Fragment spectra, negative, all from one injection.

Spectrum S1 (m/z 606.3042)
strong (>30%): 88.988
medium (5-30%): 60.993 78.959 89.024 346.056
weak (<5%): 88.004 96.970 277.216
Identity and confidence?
Formula candidates: C28H49NO11P-, score 0.84. Top candidate: [M-H]- of C28H50NO11P. Assuming C28H49NO11P-: main product ions: 346.056 C9H17NO11P-, 89.024 C3H5O3-, 88.988 C2HO4-, 78.959 O3P-, 60.993 CHO3-. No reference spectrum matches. Energy setting: 27.5.

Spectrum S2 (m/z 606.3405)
strong (>30%): 78.959 [O3P-] 152.996 [C3H6O5P-] 606.341 [C29H53NO10P- precursor]
medium (5-30%): 87.009 [C3H3O3-] 96.970 [H2O4P-] 279.233 326.101
weak (<5%): 88.004 214.048 476.279
Identity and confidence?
Tentatively CCCCCCC=CCCCCCCCC(=O)OCC(O)COP(=O)(O)OCC(NC(=O)CCCCCC)C(=O)O or a related isomer (C29H54NO10P, [M-H]-). Energy setting: 27.5.

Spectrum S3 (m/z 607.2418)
strong (>30%): 80.965 [HO3S-] 607.242 [C27H43O13S- precursor]
medium (5-30%): 59.014 [C2H3O2-] 61.988 71.014 [C3H3O2-] 79.957 94.981 [CH3O3S-] 96.960 [HO4S-] 152.986 [C3H5O5S-] 164.986 [C4H5O5S-] 181.050 [C9H9O4-] 193.050 225.007 359.280 403.176
weak (<5%): 73.029 [C3H5O2-] 78.986 [CH3O2S-] 85.029 [C4H5O2-] 87.009 101.024 [C4H5O3-] 122.976 [C2H3O4S-] 125.025 [C6H5O3-] 134.037 134.976 [C3H3O4S-] 135.046 [C8H7O2-] 148.991 [C4H5O4S-] 161.024 [C9H5O3-] 166.027 178.027 182.997 206.996 209.118 299.045 [C9H15O9S-] 313.239 562.334 563.339
What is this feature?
Ion formula probably C27H43O13S-. Energy setting: 27.5.

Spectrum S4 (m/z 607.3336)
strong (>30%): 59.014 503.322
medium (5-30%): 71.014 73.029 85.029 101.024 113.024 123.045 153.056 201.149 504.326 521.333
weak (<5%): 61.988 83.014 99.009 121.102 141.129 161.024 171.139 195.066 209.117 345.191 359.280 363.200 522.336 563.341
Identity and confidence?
Ion C29H51O13-, likely [M-H]- of C29H52O13; structure open. Energy setting: 27.5.

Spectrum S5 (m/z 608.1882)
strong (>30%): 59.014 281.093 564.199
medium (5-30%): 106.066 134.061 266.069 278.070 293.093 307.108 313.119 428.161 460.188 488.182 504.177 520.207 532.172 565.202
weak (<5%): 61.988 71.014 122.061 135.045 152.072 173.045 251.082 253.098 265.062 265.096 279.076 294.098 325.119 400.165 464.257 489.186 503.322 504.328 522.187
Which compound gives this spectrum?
Fragments with one fitting formula: 134.061 C8H8NO-, 106.066 C7H8N-, 59.014 C2H3O2-. No confident formula. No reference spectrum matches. Energy setting: 27.5.

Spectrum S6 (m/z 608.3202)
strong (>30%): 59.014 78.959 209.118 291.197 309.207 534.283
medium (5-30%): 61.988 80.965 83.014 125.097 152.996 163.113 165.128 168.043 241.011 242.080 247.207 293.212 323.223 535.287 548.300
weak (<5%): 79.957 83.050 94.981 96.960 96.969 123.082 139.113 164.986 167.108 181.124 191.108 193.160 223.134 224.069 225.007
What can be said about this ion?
Ion formula probably C28H51NO11P-. Energy setting: 27.5.

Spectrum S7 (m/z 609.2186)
strong (>30%): 177.019 [C9H5O4-]
medium (5-30%): 133.029 [C8H5O2-] 135.045 [C8H7O2-] 255.030 271.025 300.027 301.034 463.088 609.221 [C29H37O14- precursor]
weak (<5%): 59.014 105.035 151.003 178.022 197.045 431.192
Identity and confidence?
Ion formula probably C29H37O14-. Energy setting: 27.5.

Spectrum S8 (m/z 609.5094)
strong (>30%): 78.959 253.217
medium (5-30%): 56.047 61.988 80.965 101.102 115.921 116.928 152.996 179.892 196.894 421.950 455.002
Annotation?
Ion formula probably C37H69O6-. Energy setting: 27.5.

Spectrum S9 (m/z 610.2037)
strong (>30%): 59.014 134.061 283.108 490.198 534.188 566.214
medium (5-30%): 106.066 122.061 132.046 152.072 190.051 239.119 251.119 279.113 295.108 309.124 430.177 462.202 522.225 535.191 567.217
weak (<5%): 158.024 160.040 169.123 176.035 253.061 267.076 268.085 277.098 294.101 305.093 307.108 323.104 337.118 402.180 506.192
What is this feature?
Ion C30H32N3O11-, likely [M-H]- of C30H33N3O11; structure open. Energy setting: 27.5.

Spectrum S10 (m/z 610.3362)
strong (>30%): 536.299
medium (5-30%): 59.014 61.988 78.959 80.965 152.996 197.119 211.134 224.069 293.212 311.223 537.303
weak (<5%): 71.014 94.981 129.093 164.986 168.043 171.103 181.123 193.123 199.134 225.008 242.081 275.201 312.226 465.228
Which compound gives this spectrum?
Ion formula probably C28H53NO11P-. Energy setting: 27.5.

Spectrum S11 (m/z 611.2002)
strong (>30%): 165.019 [C8H5O4-] 195.066 [C10H11O4-] 208.038 [C10H8O5-•] 223.061 225.077 [C11H13O5-]
medium (5-30%): 59.014 [C2H3O2-] 137.024 [C7H5O3-] 149.024 [C8H5O3-] 152.011 164.048 [C9H8O3-•] 179.035 [C9H7O4-] 179.071 180.043 [C9H8O4-•] 193.014 210.053 227.129 [C12H19O4-] 401.124 449.146 [C22H25O10-]
weak (<5%): 71.014 [C3H3O2-] 89.024 101.024 113.025 121.029 135.045 163.040 [C9H7O3-] 169.050 224.064 265.071 287.150 300.027 301.030 302.031 341.108
Best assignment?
Ion C28H35O15-, likely [M-H]- of C28H36O15; structure open. Energy setting: 27.5.

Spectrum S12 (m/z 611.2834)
strong (>30%): 78.959 [O3P-] 152.996 [C3H6O5P-] 295.228 611.283 [C27H48O13P- precursor]
medium (5-30%): 96.970 [H2O4P-] 195.139 [C12H19O2-] 223.001 [C6H8O7P-] 241.012 277.217 315.049 [C9H16O10P-]
weak (<5%): 61.988 113.097 154.000 171.006 259.022 296.231
Best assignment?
Likely the lipid PI 18:1 (C27H49O13P, [M-H]-). Energy setting: 27.5.

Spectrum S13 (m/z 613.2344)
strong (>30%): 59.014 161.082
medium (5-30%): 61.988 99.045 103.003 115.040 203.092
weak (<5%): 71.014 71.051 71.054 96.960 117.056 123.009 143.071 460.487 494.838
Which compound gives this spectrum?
Fragments with one fitting formula: 115.040 C5H7O3-, 99.045 C5H7O2-, 59.014 C2H3O2-. No confident formula. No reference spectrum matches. Energy setting: 27.5.

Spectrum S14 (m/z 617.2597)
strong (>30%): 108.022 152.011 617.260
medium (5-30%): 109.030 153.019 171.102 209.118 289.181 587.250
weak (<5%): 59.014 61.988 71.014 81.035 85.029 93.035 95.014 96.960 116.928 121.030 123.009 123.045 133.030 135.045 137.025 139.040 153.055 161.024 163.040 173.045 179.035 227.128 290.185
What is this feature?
Losses from the precursor: CH2O to 587.250. Fragments with one fitting formula: 109.030 C6H5O2-, 59.014 C2H3O2-. No confident formula. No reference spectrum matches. Energy setting: 27.5.

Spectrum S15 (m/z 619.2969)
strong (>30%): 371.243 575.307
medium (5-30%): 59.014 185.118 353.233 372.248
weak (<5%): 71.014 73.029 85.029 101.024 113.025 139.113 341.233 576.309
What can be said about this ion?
Ion C29H47O14-, likely [M-H]- of C29H48O14; structure open. Energy setting: 27.5.

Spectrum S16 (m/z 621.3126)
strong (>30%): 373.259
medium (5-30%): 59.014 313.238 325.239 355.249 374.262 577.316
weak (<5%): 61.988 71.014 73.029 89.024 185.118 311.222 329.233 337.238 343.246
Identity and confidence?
Ion C29H49O14-, likely [M-H]- of C29H50O14; structure open. Energy setting: 27.5.

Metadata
Species named by the depositors: Canna indica
Instrument: Q Exactive
Project: Reference metabolome of Canna indica, several tissues, redundant spectra removed
